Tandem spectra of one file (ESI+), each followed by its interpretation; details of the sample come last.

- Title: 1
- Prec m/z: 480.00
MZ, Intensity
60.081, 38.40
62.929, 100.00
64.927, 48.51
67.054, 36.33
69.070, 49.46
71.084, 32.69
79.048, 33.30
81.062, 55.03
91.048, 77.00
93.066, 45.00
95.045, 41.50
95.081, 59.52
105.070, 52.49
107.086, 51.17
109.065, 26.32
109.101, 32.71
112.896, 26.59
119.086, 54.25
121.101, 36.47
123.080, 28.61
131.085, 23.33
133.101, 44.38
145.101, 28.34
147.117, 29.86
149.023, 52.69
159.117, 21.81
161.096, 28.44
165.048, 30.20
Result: Small ions: 149.023 C8H5O3+, 119.086 C9H11+, 107.086 C8H11+, 105.070 C8H9+, 69.070 C5H9+. Elutes at 733 s.

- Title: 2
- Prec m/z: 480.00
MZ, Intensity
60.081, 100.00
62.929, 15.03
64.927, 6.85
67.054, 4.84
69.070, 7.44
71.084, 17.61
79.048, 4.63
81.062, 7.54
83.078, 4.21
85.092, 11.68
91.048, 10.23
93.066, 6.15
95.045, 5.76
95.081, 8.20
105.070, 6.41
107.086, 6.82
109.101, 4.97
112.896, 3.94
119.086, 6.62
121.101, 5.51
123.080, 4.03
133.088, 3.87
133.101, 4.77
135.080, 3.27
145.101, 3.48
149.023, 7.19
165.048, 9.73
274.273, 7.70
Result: Small ions: 149.023 C8H5O3+, 119.086 C9H11+, 107.086 C8H11+, 69.070 C5H9+, 60.081 C3H10N+. Elutes at 734 s.

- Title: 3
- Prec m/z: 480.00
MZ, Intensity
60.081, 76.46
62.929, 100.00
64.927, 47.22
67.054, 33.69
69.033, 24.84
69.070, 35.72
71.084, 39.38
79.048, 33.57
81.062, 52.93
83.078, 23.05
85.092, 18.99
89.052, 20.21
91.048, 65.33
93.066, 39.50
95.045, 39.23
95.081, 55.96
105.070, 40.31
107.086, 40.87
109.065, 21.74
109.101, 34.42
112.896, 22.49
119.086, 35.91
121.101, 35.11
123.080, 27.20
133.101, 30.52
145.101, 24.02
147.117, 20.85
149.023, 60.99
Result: Small ions: 149.023 C8H5O3+, 119.086 C9H11+, 107.086 C8H11+, 105.070 C8H9+, 60.081 C3H10N+. Elutes at 735 s.

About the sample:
Study organism: Water
Material: drinking water passive sampler extract
Method: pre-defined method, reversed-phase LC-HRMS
